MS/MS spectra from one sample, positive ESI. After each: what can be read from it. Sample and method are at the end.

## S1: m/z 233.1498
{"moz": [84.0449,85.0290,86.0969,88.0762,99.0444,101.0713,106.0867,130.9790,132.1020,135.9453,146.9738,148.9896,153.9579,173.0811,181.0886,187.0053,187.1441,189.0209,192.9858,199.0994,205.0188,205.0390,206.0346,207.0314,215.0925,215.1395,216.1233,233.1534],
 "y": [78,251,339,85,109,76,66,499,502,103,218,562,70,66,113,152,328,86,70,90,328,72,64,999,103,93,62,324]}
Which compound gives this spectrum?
C10H21N2O4+; most likely C10H20N2O4 as [M+H]+. No structure assigned. Much of the strong signal is not assigned to this ion. RT 41 s.

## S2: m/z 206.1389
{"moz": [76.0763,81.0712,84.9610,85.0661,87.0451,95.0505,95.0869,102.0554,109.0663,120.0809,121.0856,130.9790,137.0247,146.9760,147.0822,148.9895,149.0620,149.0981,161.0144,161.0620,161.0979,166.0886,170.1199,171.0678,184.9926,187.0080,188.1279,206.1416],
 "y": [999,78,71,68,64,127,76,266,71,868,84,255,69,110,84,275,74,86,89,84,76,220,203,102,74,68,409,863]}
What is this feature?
Mass differences fit H2O to 188.1279. Ranked ion formulas (unconfirmed): C9H20NO4+ (score 0.91, explains 39%). Under C9H20NO4+: assigned ions: 188.1279 C9H18NO3+, 120.0809 C8H10N+, 102.0554 C4H8NO2+, 87.0451 C4H7O2+, 76.0763 C3H10NO+. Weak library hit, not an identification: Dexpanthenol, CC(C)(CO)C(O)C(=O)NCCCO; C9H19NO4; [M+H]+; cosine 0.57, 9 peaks. RT 42 s.

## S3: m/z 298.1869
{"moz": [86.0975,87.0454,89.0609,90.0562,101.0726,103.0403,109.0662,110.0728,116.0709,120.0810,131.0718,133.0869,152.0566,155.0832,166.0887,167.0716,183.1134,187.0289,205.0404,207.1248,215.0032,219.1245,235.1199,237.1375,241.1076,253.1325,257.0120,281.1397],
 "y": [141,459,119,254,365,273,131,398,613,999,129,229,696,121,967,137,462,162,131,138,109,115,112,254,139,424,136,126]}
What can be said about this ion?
Mass differences fit C3H9NO2 to 207.1248. No formula scored well. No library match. RT 42 s.

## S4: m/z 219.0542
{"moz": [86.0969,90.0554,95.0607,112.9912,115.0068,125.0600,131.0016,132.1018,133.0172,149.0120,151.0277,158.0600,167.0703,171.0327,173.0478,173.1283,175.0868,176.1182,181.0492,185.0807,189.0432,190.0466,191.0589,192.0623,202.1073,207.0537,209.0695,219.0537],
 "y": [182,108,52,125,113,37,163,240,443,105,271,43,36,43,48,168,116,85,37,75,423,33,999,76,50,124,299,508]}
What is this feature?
Reads as iron adduct ion (FeC5H15N4O2+). This scan alone may not settle the call. Confidence 0.87. RT 43 s.

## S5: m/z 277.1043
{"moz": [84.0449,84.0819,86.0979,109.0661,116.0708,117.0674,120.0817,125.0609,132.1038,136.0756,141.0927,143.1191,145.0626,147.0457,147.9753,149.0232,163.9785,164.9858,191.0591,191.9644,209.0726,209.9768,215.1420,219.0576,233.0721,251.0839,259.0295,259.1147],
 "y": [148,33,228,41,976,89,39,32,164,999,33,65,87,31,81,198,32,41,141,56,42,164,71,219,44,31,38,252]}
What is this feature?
By mass alone: 116.0708 C5H10NO2+, 84.0449 C4H6NO+. No formula scored well. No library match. RT 44 s.

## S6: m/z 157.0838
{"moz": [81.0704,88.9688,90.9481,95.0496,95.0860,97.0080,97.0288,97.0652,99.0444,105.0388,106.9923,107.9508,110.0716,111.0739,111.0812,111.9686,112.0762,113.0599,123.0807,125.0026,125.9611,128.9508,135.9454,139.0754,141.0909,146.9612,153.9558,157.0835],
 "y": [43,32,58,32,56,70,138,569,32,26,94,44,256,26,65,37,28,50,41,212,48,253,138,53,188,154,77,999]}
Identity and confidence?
Ion formula probably C6H14NaO3+. The call may need more than this one scan. RT 44 s.

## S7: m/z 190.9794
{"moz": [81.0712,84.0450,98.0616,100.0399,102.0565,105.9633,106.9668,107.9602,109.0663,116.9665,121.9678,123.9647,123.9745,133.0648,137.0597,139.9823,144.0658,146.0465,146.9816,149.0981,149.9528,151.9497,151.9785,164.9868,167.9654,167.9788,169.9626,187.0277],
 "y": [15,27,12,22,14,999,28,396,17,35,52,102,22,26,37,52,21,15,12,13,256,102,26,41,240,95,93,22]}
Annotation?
Reads as inorganic or metal-containing ion. Confidence 0.80. RT 48 s.

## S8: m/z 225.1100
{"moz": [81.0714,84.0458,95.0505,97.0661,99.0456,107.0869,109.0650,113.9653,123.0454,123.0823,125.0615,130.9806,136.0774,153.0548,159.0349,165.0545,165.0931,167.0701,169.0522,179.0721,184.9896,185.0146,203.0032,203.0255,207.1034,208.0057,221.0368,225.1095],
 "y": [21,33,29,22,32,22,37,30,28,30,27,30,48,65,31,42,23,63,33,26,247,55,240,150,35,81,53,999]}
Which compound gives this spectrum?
Ion formula probably C10H18NaO4+. This scan alone may not settle the call. RT 48 s.

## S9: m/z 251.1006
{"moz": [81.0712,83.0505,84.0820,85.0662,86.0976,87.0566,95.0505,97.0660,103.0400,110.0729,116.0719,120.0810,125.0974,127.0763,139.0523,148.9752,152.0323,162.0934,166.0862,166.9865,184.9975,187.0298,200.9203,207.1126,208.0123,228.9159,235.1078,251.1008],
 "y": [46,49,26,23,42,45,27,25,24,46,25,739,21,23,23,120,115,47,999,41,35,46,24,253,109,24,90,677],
 "assignment": ["","","","","","","","","","","","C8H10N+","","","","","C5H7NNaO3+ loss of C5H9NO","","C9H12NO2+ loss of CH4NNaO2","","","","","","","","","C10H16N2NaO4+ (precursor)"]}
Identity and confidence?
[M+Na]+ of C10H16N2O4; a weak lead is Pyroglutamylvaline, CC(C)C(NC(=O)C1CCC(=O)N1)C(=O)O or something close to it. Likely class: Carboxylic acids and derivatives. Another ion of the same compound would help confirm this. Confidence 0.57. RT 48 s.

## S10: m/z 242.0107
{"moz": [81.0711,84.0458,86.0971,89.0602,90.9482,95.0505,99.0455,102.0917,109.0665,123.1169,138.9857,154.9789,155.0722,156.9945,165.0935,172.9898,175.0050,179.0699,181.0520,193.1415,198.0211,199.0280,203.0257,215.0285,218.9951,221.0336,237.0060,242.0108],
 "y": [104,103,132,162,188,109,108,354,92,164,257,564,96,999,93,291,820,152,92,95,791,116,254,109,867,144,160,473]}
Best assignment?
Reads as iron adduct ion (FeC8H12NO4+). Confidence 0.91. RT 51 s.

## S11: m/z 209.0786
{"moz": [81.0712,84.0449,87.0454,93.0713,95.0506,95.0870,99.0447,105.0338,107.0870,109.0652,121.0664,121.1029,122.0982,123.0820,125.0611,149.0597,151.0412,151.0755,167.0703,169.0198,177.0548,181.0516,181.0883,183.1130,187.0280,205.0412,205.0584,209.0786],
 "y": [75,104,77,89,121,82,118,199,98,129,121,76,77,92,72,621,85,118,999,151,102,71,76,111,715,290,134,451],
 "assignment": ["","","","","","","C5H7O2+","C7H5O+","","C7H9O+","","","","","","C9H9O2+ loss of H5NaO2","","C9H11O2+ loss of H3NaO2","C9H11O3+ loss of H3NaO","","","","","","","","","C9H14NaO4+ (precursor)"]}
Best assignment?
C9H14NaO4+; most likely C9H14O4 as [M+Na]+. No structure assigned. Another ion of the same compound would help confirm this. Confidence 0.89. RT 52 s.

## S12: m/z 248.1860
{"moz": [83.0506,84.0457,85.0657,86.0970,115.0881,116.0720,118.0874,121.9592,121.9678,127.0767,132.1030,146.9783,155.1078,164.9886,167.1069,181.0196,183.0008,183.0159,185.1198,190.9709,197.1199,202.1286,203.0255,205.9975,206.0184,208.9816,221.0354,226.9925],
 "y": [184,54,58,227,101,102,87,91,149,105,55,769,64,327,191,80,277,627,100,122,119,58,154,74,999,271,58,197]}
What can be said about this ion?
Ion formula probably C12H26NO4+. This scan alone may not settle the call. Much of the strong signal is not assigned to this ion. RT 52 s.

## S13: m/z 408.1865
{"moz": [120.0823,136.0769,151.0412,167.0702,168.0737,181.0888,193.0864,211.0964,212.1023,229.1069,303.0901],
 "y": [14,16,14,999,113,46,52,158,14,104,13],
 "assignment": ["","","","C9H11O3+","","","C11H13O3+","C11H15O4+","","C11H17O5+",""]}
Identity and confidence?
[M+NH4]+ of C17H26O10; a weak lead is COc1cc(CC(O)CO)cc(OC)c1OC1OC(CO)C(O)C(O)C1O or something close to it. Confidence 0.53. RT 53 s.
Structure candidates for C17H26O10 [M+NH4]+, most likely first: 0.53 COc1cc(CC(O)CO)cc(OC)c1OC1OC(CO)C(O)C(O)C1O; 0.10 Todatriol glucoside, COc1cc(CC(O)COC2OC(CO)C(O)C(O)C2O)cc(O)c1OC; 0.06 COc1cc(CC(O)COC2OC(CO)C(O)C(O)C2O)cc(OC)c1O; 0.31 something else

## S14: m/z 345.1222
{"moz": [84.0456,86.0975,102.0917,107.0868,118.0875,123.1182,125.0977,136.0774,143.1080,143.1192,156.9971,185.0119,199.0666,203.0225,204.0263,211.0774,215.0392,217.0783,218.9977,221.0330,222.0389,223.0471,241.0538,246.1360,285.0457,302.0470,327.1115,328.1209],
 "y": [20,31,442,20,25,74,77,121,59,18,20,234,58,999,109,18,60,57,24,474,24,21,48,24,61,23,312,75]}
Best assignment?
Mass differences fit H2O to 327.1115. By mass alone: 102.0917 C5H12NO+. Ranked ion formulas (unconfirmed): C14H22N2O6P+ (score 0.09, explains 61%). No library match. RT 54 s.

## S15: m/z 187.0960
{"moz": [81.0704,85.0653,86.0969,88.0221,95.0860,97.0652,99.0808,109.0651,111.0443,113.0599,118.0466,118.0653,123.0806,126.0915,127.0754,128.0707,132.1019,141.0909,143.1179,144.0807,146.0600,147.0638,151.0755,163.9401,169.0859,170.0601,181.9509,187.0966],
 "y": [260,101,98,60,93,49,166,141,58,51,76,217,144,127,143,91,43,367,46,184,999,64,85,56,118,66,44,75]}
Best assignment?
C9H15O4+; most likely C9H14O4 as [M+H]+. No structure assigned. RT 55 s.

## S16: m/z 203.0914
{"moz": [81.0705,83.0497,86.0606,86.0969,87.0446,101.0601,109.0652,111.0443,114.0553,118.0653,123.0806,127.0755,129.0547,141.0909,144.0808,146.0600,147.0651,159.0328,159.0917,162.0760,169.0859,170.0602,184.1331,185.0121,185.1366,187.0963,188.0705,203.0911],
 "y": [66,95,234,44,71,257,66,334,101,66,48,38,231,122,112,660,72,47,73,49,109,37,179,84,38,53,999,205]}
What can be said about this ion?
Ion formula probably C9H15O5+. Much of the strong signal is not assigned to this ion. RT 55 s.

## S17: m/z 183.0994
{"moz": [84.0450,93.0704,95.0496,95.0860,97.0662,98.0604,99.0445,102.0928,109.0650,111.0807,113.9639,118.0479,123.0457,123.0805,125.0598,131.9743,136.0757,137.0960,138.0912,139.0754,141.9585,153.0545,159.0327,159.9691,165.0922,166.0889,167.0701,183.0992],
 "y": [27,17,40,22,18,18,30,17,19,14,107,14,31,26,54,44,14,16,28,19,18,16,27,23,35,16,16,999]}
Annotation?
By mass alone: 125.0598 C7H9O2+, 111.0807 C7H11O+, 109.0650 C7H9O+. No formula scored well. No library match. RT 55 s.

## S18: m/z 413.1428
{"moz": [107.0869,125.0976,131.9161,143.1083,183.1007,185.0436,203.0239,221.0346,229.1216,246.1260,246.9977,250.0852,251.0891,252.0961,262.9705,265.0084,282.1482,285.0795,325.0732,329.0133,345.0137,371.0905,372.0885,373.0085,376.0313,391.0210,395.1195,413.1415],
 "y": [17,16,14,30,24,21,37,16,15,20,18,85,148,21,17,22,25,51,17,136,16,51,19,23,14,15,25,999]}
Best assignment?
The ion is C17H26NaO10+. This scan alone may not settle the call. RT 56 s.

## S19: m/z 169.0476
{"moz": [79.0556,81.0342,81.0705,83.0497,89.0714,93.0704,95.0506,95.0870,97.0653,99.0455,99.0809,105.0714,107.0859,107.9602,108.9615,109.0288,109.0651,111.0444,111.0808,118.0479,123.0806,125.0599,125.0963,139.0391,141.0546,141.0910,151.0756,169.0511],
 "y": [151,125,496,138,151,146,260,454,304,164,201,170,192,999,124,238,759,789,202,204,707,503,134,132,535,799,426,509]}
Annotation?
By mass alone: 97.0653 C6H9O+, 89.0714 C3H9N2O+, 83.0497 C5H7O+. No formula scored well. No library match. RT 56 s.

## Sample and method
Organism: Homo sapiens
Instrument: Q Exactive
Preparation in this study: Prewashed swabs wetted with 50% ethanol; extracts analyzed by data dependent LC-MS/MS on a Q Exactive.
Material: skin and surface swab
Extract: 50% ethanol swab
Dataset: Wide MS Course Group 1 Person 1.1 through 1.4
